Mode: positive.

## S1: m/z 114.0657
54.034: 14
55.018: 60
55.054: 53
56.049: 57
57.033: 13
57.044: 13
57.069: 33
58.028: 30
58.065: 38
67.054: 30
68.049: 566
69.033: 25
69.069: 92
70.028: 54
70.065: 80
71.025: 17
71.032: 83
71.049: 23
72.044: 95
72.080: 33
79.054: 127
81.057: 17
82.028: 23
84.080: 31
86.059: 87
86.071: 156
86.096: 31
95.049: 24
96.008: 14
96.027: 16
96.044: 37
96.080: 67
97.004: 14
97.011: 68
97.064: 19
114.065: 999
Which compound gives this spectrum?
Likely formula C4H7N3O ([M+H]+, ion C4H8N3O+). Observed at 2.2 min.

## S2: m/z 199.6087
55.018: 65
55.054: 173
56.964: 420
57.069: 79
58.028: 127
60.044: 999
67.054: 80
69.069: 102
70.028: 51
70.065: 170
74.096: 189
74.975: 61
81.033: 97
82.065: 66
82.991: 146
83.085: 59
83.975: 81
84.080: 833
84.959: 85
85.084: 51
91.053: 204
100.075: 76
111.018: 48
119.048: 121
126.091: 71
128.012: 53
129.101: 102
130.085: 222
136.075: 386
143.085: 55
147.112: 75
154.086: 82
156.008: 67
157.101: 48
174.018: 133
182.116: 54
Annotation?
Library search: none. No confident formula. Observed at 2.2 min.

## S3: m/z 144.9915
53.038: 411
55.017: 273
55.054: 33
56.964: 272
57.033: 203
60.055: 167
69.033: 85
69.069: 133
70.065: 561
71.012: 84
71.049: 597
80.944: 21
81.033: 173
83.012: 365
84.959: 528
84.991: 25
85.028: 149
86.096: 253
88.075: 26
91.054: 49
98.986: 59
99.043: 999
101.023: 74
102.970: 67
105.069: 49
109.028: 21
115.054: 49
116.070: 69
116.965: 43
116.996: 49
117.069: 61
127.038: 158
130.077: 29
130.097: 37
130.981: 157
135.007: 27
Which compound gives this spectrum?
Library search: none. No confident formula. Fragments with one fitting formula: 83.012 C4H3O2+, 71.012 C3H3O2+. Observed at 2.2 min.

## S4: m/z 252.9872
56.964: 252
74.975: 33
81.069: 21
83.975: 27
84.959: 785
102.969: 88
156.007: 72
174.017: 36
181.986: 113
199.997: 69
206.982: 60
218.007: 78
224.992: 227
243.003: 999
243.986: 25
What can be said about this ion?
Likely calcium adduct ion: CaC6H5N4O5+. Observed at 2.2 min.

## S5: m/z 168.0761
54.021: 843
55.029: 161 "C2H3N2+"
55.934: 227
56.049: 91 "C3H6N+"
56.965: 69
67.054: 76 "C5H7+"
69.008: 78 "C2HN2O+ (C5H9NO lost)"
69.032: 637
69.044: 281 "C3H5N2+ (C4H5NO2 lost)"
70.039: 390
70.065: 80 "C4H8N+ (C3H2N2O2 lost)"
80.049: 83 "C5H6N+ (C2H4N2O2 lost)"
80.057: 64
84.959: 114
91.955: 124
94.064: 203 "C6H8N+ (CH2N2O2 lost)"
96.019: 263 "C3H2N3O+ (C4H8O lost)"
97.026: 270 "C3H3N3O+•"
98.034: 286 "C3H4N3O+ (C4H6O lost)"
98.059: 65 "C5H8NO+ (C2H2N2O lost)"
112.086: 198 "C5H10N3+ (C2O2 lost)"
114.066: 127 "C4H8N3O+ (C3H2O lost)"
119.950: 65
122.059: 151
122.096: 75
124.013: 137 "C4H2N3O2+ (C3H8 lost)"
124.039: 89 "C6H6NO2+ (CH4N2 lost)"
125.022: 115 "C4H3N3O2+•"
126.029: 394 "C4H4N3O2+ (C3H6 lost)"
126.054: 87 "C6H8NO2+ (CH2N2 lost)"
140.081: 831 "C6H10N3O+ (CO lost)"
141.040: 999
143.032: 563
150.054: 133
152.008: 497
168.078: 204
Identity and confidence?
Ion formula probably C7H10N3O2+. This scan alone may not settle the call. Observed at 2.2 min.

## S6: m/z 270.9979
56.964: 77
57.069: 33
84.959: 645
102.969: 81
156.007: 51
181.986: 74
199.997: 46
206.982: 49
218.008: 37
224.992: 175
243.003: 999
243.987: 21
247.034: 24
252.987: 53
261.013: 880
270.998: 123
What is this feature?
Likely calcium adduct ion: CaC6H7N4O6+. Observed at 2.2 min.

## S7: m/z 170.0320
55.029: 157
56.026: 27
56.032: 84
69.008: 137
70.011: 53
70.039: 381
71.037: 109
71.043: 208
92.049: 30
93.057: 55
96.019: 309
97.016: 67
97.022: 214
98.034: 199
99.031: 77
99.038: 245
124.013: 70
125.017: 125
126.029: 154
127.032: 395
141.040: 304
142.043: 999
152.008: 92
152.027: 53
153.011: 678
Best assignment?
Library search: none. No confident formula. Fragments with one fitting formula: 98.034 C3H4N3O+, 96.019 C3H2N3O+, 70.039 C2H4N3+, 69.008 C2HN2O+, 55.029 C2H3N2+. Observed at 2.2 min.

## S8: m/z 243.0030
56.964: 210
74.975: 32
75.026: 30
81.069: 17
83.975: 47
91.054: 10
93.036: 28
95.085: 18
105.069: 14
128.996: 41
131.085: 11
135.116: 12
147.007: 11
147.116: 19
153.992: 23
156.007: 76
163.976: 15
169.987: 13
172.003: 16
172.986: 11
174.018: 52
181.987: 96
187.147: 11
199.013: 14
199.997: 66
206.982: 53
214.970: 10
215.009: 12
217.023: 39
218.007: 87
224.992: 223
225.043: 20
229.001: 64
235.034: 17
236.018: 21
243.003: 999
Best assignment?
Likely calcium adduct ion: CaC5H7N4O5+. Observed at 2.2 min.

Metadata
Organism: Homo sapiens
MS platform: Orbitrap Fusion Lumos
Sample: extract: cold ethanol protein precipitation; method: C18 HSS T3, positive mode; group: suite 3 material C; material: plasma (NIST RM 8231 suite)
Title: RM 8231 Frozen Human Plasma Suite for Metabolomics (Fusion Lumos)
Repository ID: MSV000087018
